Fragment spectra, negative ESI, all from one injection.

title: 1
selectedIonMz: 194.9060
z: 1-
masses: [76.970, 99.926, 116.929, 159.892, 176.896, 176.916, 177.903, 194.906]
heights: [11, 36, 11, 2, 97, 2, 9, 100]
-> Reads as inorganic or metal-containing ion. Confidence 0.80. Retention time: 943 s. Energy setting: 77.

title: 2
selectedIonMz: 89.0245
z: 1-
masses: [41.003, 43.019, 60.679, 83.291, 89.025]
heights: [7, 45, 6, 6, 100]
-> Losses from the precursor: CH2O2 to 43.019. Ion formula C3H5O3-; adduct and structure open. Confidence 1.00. Retention time: 944 s. Energy setting: 77.

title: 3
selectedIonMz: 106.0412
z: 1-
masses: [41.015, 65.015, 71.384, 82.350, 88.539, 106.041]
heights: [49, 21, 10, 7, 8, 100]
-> Likely formula C5H5N3 ([M-H]-, ion C5H4N3-). Confidence 0.89. Retention time: 944 s. Energy setting: 77.
Chance of each structure for C5H5N3 [M-H]-: 10% 5-ethynyl-1H-imidazol-2-amine, C#Cc1cnc(N)[nH]1; 4% CC(CC#N)=NC#N (in silico); 86% other

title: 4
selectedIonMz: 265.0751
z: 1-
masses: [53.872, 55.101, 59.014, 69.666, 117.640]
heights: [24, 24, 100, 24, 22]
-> Ion formula probably C10H17O6S-. This scan alone may not settle the call. Confidence 0.87. Retention time: 944 s. Energy setting: 77.

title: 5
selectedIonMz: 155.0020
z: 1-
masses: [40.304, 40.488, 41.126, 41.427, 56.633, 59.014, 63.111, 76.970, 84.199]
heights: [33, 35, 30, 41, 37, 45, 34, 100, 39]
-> Ion formula probably C3H7O5S-. Retention time: 944 s. Energy setting: 77.

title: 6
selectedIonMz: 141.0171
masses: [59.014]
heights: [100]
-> Ion formula probably C4H6NaO4-. This ion alone may not settle the call. Confidence 0.84. Retention time: 945 s. Energy setting: 77.

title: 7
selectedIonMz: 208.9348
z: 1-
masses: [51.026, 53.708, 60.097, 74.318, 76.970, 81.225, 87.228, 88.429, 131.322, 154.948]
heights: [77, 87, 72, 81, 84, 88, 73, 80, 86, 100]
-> Ion formula probably C5H3Cl2N2OS-. This scan alone may not settle the call. Some main peaks are unassigned, so the spectrum may be mixed. Retention time: 945 s. Energy setting: 77.

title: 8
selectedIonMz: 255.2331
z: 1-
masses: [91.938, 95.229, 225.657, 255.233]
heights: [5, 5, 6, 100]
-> Ion formula C16H31O2-; adduct and structure open. This scan alone may not settle the call. Retention time: 945 s. Energy setting: 77.

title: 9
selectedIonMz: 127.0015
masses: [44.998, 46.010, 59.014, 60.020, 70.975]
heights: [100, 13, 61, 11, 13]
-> Probably not a sample metabolite as such: salt cluster ion, C3H4O4Na-. This scan alone may not settle the call. Confidence 0.94. Retention time: 946 s. Energy setting: 77.

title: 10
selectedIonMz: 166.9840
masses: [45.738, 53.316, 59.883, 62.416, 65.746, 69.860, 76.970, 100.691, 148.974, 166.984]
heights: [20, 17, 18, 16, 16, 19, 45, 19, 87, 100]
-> Reads as inorganic or metal-containing ion. Confidence 0.80. Retention time: 946 s. Energy setting: 77.

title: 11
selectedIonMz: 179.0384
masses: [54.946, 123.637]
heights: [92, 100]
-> Reads as inorganic or metal-containing ion. This scan alone may not settle the call. Confidence 0.78. Retention time: 947 s. Energy setting: 77.

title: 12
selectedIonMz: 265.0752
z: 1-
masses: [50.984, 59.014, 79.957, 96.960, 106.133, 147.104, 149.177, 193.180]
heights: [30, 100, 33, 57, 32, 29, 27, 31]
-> Ion formula probably C10H17O6S-. This scan alone may not settle the call. Confidence 0.87. Retention time: 947 s. Energy setting: 77.

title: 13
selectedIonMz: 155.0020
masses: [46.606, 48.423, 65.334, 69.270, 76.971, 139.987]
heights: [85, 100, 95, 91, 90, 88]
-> Ion formula probably C3H7O5S-. This scan alone may not settle the call. Retention time: 948 s. Energy setting: 77.

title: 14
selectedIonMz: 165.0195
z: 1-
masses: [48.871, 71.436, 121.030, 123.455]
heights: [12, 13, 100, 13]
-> Losses from the precursor: CO2 to 121.030. Likely formula C8H6O4 ([M-H]-, ion C8H5O4-). This scan alone may not settle the call. Confidence 0.91. Retention time: 948 s. Energy setting: 77.

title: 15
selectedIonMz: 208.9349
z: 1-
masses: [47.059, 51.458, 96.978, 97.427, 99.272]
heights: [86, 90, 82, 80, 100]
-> Ion formula probably C5H3Cl2N2OS-. This scan alone may not settle the call. Some main peaks are unassigned, so the spectrum may be mixed. Retention time: 948 s. Energy setting: 77.

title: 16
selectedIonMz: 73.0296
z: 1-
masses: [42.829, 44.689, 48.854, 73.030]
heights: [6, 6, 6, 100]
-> Ion formula C3H5O2-; adduct and structure open. This scan alone may not settle the call. Retention time: 949 s. Energy setting: 77.

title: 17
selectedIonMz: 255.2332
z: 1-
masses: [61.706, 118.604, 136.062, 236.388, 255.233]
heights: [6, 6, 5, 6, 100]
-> Ion formula C16H31O2-; adduct and structure open. This scan alone may not settle the call. Retention time: 949 s. Energy setting: 77.

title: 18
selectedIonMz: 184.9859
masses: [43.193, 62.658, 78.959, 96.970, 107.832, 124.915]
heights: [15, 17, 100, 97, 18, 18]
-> [M-H]- of C3H7O7P; a weak lead is 3-phosphoglyceric acid, O=C(O)C(O)COP(=O)(O)O or something close to it. Confidence 0.52. Retention time: 949 s. Energy setting: 77.
Chance of each structure for C3H7O7P [M-H]-: 41% 3-phosphoglyceric acid, O=C(O)C(O)COP(=O)(O)O; 23% 2-phosphoglyceric acid, O=C(O)C(CO)OP(=O)(O)O; 5% (3-hydroperoxy-2-oxopropyl) dihydrogen phosphate, O=C(COO)COP(=O)(O)O; 31% other

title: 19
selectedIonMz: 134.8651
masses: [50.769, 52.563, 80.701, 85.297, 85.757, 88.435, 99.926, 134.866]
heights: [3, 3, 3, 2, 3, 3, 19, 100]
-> Reads as inorganic or metal-containing ion. This scan alone may not settle the call. Confidence 0.77. The spectrum may be mixed. Retention time: 950 s. Energy setting: 77.

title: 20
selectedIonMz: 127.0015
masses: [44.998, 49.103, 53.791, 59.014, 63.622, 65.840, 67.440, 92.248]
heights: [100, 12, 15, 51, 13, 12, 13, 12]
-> Probably not a sample metabolite as such: salt cluster ion, C3H4O4Na-. Confidence 0.97. Retention time: 950 s. Energy setting: 77.

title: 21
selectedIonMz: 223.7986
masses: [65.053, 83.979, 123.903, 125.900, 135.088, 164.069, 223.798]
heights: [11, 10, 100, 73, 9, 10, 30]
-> Reads as inorganic or metal-containing ion. This scan alone may not settle the call. Confidence 0.78. Retention time: 950 s. Energy setting: 77.

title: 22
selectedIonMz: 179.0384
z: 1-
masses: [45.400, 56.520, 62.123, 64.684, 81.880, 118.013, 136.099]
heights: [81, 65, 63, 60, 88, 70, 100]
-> Reads as inorganic or metal-containing ion. This scan alone may not settle the call. Confidence 0.78. Retention time: 950 s. Energy setting: 77.

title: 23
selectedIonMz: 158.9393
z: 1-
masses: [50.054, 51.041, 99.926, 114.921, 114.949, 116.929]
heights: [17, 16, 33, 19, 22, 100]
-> Reads as metal adduct ion. Confidence 0.82. Retention time: 951 s. Energy setting: 77.

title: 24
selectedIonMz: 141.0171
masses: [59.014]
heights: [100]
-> Ion formula probably C4H6NaO4-. This ion alone may not settle the call. Confidence 0.85. Retention time: 951 s. Energy setting: 77.

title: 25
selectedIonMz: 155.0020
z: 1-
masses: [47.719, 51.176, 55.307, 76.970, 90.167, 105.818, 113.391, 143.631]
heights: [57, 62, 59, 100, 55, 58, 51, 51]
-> Ion formula probably C3H7O5S-. This scan alone may not settle the call. Retention time: 951 s. Energy setting: 77.

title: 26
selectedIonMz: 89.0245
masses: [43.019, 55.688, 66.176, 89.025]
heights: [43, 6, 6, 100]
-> Losses from the precursor: CH2O2 to 43.019. Ion formula C3H5O3-; adduct and structure open. This scan alone may not settle the call. Confidence 0.98. Retention time: 951 s. Energy setting: 77.

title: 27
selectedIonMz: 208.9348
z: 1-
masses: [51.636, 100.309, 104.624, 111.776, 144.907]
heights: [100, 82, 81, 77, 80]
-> Ion formula probably C5H3Cl2N2OS-. This scan alone may not settle the call. Some main peaks are unassigned, so the spectrum may be mixed. Retention time: 952 s. Energy setting: 77.

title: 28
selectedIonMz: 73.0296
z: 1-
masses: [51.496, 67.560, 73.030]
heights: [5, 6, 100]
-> Ion formula probably C3H5O2-. This scan alone may not settle the call. Retention time: 952 s. Energy setting: 77.

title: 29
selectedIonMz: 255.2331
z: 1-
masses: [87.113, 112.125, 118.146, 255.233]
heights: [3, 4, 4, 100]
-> Ion formula probably C16H31O2-. Retention time: 953 s. Energy setting: 77.

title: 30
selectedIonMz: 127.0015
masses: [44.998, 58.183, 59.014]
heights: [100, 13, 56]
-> Probably not a sample metabolite as such: salt cluster ion, C3H4O4Na-. Confidence 0.97. Retention time: 954 s. Energy setting: 77.

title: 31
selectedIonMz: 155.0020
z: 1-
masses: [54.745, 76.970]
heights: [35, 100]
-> Ion formula probably C3H7O5S-. This scan alone may not settle the call. Confidence 0.87. Retention time: 954 s. Energy setting: 77.
Chance of each structure for C3H8O5S [M-H]-: 8% methyl 2,2-dihydroxyethanesulfonate, COS(=O)(=O)CC(O)O; 3% LLQ, O=S(=O)(O)CC(O)CO; 89% other

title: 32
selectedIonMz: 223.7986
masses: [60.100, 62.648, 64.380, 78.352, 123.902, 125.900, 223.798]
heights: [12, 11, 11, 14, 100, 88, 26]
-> Reads as inorganic or metal-containing ion. This scan alone may not settle the call. Confidence 0.78. Retention time: 954 s. Energy setting: 77.

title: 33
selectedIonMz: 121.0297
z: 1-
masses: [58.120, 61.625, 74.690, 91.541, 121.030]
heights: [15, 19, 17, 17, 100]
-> Ion formula C7H5O2-; adduct and structure open. This scan alone may not settle the call. Retention time: 954 s. Energy setting: 77.

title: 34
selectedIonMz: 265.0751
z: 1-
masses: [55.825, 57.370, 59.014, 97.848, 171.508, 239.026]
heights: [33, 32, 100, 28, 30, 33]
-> Ion formula C10H17O6S-; adduct and structure open. This scan alone may not settle the call. Some main peaks are unassigned, so the spectrum may be mixed. Retention time: 955 s. Energy setting: 77.

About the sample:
Mass spectrometer: Thermo Orbitrap Exploris 240
This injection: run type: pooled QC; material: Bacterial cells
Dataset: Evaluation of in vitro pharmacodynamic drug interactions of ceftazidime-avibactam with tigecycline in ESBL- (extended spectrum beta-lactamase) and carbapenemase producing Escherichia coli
